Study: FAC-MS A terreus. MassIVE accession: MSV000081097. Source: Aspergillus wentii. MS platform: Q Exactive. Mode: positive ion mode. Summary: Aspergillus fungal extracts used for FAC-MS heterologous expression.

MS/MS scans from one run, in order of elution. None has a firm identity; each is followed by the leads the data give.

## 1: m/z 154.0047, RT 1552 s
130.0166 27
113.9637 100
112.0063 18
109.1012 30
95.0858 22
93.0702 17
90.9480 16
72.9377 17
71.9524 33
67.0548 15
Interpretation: Unknown.

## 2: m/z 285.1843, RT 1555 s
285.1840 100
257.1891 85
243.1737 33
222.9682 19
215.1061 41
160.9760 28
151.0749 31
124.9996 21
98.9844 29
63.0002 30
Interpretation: No annotation.

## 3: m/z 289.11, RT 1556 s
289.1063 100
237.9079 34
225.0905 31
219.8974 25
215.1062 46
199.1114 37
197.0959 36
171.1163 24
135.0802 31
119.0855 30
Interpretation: Likely calcium adduct ion: CaC13H22O3Na+.

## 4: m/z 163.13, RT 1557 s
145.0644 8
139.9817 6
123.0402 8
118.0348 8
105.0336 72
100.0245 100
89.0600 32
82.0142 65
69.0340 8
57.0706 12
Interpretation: By mass alone: 89.0600 C4H9O2+.

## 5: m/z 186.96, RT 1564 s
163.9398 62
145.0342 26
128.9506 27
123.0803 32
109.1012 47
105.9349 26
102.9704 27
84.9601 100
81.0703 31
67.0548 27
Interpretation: Unassigned.

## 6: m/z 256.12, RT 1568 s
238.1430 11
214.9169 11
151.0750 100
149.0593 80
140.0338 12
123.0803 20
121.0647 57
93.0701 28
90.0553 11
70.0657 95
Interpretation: By mass alone: 123.0803 C8H11O+, 121.0647 C8H9O+, 93.0701 C7H9+, 90.0553 C3H8NO2+.

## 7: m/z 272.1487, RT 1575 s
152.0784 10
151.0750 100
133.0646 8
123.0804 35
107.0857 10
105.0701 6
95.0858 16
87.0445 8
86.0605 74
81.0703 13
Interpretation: By mass alone: 151.0750 C9H11O2+, 123.0804 C8H11O+, 107.0857 C8H11+, 105.0701 C8H9+, 95.0858 C7H11+.

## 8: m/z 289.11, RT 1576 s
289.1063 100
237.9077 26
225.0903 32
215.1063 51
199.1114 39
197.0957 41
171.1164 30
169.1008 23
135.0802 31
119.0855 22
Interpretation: Likely calcium adduct ion: CaC13H22O3Na+.

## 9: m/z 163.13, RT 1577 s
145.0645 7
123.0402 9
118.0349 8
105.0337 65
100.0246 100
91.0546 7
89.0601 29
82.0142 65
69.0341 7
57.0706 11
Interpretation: Not annotated.

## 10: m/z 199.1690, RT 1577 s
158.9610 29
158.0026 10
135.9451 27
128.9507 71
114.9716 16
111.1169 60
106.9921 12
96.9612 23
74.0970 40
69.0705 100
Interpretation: By mass alone: 111.1169 C8H15+.

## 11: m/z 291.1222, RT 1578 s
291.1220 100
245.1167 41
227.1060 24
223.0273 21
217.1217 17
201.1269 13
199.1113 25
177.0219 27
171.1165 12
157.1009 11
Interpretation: By mass alone: 171.1165 C13H15+, 157.1009 C12H13+.

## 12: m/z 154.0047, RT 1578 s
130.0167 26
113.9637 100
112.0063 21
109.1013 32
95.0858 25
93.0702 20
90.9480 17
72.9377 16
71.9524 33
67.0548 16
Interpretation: Unassigned.

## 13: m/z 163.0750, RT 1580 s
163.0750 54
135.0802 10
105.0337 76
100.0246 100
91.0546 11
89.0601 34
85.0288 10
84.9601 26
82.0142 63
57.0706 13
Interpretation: By mass alone: 135.0802 C9H11O+, 91.0546 C7H7+.

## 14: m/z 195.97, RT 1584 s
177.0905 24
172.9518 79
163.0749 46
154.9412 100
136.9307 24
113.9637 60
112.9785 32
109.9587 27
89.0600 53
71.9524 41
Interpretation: Likely iron adduct ion: FeC6H6NO3+.

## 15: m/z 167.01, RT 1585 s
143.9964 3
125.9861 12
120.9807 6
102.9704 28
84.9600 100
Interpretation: Likely calcium adduct ion: CaC3H8N2O2Na+.

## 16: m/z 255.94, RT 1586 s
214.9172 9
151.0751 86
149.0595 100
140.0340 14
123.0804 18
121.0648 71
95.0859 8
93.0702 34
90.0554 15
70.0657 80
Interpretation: Unassigned.

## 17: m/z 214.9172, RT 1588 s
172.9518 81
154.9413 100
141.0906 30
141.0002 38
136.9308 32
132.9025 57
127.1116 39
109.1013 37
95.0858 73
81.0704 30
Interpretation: Unassigned.

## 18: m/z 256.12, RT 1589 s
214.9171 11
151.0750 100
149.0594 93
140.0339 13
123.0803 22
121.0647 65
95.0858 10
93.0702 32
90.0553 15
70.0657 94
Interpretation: By mass alone: 123.0803 C8H11O+, 121.0647 C8H9O+, 95.0858 C7H11+, 93.0702 C7H9+, 90.0553 C3H8NO2+.

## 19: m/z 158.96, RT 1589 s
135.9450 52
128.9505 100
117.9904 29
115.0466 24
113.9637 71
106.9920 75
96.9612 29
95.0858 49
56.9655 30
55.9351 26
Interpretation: No annotation.

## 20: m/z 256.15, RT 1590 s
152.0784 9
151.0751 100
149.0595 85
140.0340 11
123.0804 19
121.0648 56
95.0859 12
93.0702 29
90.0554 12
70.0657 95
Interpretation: By mass alone: 95.0859 C7H11+, 93.0702 C7H9+.

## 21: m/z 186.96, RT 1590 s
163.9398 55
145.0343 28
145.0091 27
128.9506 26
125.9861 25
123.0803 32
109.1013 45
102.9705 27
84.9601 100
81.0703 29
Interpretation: Unknown.

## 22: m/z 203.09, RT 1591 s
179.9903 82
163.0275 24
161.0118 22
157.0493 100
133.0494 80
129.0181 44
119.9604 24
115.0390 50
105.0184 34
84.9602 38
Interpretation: By mass alone: 157.0493 C7H9O4+, 133.0494 C5H9O4+, 129.0181 C5H5O4+, 115.0390 C5H7O3+, 105.0184 C3H5O4+.

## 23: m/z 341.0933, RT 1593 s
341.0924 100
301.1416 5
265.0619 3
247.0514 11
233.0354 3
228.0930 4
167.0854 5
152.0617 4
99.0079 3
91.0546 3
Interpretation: By mass alone: 99.0079 C4H3O3+.

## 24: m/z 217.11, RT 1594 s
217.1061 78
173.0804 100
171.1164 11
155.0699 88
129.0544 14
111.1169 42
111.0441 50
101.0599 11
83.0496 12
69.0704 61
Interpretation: By mass alone: 171.1164 C13H15+, 111.1169 C8H15+.

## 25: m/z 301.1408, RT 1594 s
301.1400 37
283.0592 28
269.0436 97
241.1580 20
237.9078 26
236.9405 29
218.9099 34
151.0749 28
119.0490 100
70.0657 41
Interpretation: No confident match or formula.

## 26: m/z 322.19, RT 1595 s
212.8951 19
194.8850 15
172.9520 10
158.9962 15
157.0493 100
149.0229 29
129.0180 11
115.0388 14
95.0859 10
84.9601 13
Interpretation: By mass alone: 115.0388 C5H7O3+.

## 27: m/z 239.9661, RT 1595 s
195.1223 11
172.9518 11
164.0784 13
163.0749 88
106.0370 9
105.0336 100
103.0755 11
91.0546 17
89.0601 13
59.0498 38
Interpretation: No confident match or formula.

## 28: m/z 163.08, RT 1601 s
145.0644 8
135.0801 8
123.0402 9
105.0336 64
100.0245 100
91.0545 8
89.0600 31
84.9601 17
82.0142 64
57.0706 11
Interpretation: By mass alone: 89.0600 C4H9O2+.

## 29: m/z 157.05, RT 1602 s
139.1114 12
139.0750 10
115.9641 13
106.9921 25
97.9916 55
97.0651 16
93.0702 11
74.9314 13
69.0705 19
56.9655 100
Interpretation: By mass alone: 97.0651 C6H9O+.

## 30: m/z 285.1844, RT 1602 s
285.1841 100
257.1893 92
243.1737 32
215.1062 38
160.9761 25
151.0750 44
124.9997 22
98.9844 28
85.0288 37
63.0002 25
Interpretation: Unknown.

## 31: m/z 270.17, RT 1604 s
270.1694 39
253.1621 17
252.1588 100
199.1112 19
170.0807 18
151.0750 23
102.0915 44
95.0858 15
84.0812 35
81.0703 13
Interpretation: By mass alone: 170.0807 C8H12NO3+, 102.0915 C5H12NO+, 95.0858 C7H11+.

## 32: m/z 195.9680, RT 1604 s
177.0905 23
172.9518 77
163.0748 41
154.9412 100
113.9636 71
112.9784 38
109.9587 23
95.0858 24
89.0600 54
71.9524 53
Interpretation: Likely iron adduct ion: FeC4H7NO3Na+.

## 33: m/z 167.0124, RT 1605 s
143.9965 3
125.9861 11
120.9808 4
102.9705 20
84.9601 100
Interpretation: Likely calcium adduct ion: CaC5H7N2O2+.

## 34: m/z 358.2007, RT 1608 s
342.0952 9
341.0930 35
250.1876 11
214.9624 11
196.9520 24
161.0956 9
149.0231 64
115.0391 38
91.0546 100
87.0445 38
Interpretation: By mass alone: 161.0956 C11H13O+, 115.0391 C5H7O3+.
